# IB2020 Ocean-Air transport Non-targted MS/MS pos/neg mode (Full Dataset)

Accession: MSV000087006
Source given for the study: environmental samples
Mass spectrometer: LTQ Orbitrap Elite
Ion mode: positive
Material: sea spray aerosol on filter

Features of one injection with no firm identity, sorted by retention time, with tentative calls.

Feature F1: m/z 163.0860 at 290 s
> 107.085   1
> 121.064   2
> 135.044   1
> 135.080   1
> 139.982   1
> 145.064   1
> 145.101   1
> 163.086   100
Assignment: Ion formula C9H11N2O+; adduct and structure open.

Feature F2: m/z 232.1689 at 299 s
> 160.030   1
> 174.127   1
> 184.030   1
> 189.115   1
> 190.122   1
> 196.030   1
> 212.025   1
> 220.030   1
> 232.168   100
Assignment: Ion formula C15H22NO+; adduct and structure open. A better scan would help confirm this.

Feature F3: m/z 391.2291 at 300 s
> 373.218   67 (C15H29N6O5+)
> 391.230   100 (C15H31N6O6+ precursor)
Assignment: Tentatively OCCN(CCO)c1nc(N(CCO)CCO)nc(N(CCO)CCO)n1 (C15H30N6O6, [M+H]+). A better scan would help confirm this. Estimated probability 0.65.
Chance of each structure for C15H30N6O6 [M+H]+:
  OCCN(CCO)c1nc(N(CCO)CCO)nc(N(CCO)CCO)n1, p=0.65
  something else, p=0.35

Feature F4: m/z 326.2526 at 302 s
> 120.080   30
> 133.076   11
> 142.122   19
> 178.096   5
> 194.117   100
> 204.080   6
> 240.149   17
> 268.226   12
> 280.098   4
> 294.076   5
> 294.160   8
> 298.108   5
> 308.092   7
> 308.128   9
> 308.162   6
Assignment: Best ion formula, uncertain: C15H36NO6+. Another ion of the same compound would help confirm this.

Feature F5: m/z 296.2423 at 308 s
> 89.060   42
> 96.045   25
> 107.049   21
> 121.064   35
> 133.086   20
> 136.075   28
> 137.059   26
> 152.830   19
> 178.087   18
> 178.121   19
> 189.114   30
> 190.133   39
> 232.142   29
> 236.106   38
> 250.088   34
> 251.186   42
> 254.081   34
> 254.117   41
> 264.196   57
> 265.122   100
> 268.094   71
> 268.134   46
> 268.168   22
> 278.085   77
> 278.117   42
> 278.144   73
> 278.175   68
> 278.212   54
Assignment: Ion formula C14H34NO5+; adduct and structure open. A better scan would help confirm this.

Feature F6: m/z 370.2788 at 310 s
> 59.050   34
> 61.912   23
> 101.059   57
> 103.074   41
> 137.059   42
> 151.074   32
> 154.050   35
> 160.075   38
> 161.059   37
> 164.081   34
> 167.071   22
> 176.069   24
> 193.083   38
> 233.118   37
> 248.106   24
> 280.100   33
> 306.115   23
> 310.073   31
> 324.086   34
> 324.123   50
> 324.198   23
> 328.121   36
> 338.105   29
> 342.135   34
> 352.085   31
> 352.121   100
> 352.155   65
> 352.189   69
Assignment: Best ion formula, uncertain: C17H40NO7+. Another ion of the same compound would help confirm this.

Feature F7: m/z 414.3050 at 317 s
> 59.050   29 (C3H7O+)
> 89.060   32 (C4H9O2+)
> 101.060   22 (C5H9O2+)
> 103.075   100 (C5H11O2+)
> 107.049   20 (C7H7O+)
> 113.026   13
> 115.075   41 (C6H11O2+)
> 117.091   39 (C6H13O2+)
> 128.989   12
> 137.059   24 (C8H9O2+)
> 147.101   14 (C7H15O3+)
> 150.189   12
> 153.934   12
> 161.117   32 (C8H17O3+)
> 179.068   13
> 198.128   20 (C14H16N+)
> 212.175   12
> 215.070   13
> 219.159   20 (C11H23O4+)
> 229.140   18
> 231.210   13
> 277.095   27
> 287.684   13
> 308.165   15
> 327.860   12
> 382.128   15
> 382.199   45
> 414.300   38 (C19H44NO8+ precursor)
Assignment: Ion formula C19H44NO8+; adduct and structure open. Class: Organooxygen compounds. A better scan would help confirm this. Estimated probability 0.97.

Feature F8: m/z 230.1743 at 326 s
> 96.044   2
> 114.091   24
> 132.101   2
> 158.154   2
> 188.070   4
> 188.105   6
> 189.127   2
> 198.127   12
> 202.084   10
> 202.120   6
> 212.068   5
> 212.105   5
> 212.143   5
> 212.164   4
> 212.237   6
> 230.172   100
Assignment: Likely formula C12H23NO3 ([M+H]+, ion C12H24NO3+).

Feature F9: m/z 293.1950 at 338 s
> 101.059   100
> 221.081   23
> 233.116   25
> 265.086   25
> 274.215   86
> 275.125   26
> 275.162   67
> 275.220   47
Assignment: Best ion formula, uncertain: C14H29O6+.

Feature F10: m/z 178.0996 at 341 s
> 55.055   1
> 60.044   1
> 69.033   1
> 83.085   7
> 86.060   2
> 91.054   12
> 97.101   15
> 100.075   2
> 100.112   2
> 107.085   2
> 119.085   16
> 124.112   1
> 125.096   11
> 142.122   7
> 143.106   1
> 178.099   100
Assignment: Precursor loses HCl to 142.122. Low-mass fragments fit 142.122 C8H16NO+, 125.096 C8H13O+, 119.085 C9H11+, 107.085 C8H11+, 100.112 C6H14N+, 100.075 C5H10NO+, 97.101 C7H13+, 86.060 C4H8NO+, 83.085 C6H11+, 60.044 C2H6NO+.

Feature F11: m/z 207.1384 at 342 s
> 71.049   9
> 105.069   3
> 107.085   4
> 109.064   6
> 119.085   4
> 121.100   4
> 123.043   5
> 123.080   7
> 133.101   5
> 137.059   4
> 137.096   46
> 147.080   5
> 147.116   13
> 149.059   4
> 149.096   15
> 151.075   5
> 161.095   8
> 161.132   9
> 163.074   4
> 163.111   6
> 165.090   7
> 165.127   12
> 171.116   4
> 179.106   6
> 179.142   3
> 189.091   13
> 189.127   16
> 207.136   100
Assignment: Precursor loses H2O to 189.127, C2H2O to 165.127, CH2O2 to 161.132, C2H4O2 to 147.116. Low-mass fragments fit 165.127 C11H17O+, 165.090 C10H13O2+, 163.111 C11H15O+, 161.132 C12H17+, 151.075 C9H11O2+, 149.096 C10H13O+, 147.116 C11H15+, 137.096 C9H13O+, 137.059 C8H9O2+, 133.101 C10H13+, 123.080 C8H11O+, 123.043 C7H7O2+, 121.100 C9H13+, 119.085 C9H11+, 109.064 C7H9O+, 107.085 C8H11+, 105.069 C8H9+, 71.049 C4H7O+.

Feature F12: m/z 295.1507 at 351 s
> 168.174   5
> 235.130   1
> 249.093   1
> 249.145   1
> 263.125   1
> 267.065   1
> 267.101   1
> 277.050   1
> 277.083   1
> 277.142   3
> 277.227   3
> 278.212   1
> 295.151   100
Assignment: Ion formula C14H24NaO5+; adduct and structure open. A better scan would help confirm this.

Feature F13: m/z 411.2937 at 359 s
> 59.046   7
> 59.049   48 (C3H7O+)
> 101.059   6 (C5H9O2+)
> 103.075   100 (C5H11O2+)
> 115.075   9 (C6H11O2+)
> 117.090   23 (C6H13O2+)
> 161.117   18 (C8H17O3+)
Assignment: Likely formula C20H42O8 ([M+H]+, ion C20H43O8+). Estimated probability 0.89.

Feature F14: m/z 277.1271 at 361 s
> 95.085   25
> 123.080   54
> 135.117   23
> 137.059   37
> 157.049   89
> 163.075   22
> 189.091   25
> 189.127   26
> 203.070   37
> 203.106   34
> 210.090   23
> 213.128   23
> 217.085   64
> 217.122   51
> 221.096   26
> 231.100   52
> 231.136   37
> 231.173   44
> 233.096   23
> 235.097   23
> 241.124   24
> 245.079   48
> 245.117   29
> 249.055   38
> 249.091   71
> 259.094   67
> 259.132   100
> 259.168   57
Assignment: Best ion formula, uncertain: C12H21O7+. A better scan would help confirm this.

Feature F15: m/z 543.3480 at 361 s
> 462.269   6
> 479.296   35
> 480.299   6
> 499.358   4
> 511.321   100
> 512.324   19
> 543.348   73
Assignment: Precursor loses CH4O to 511.321.
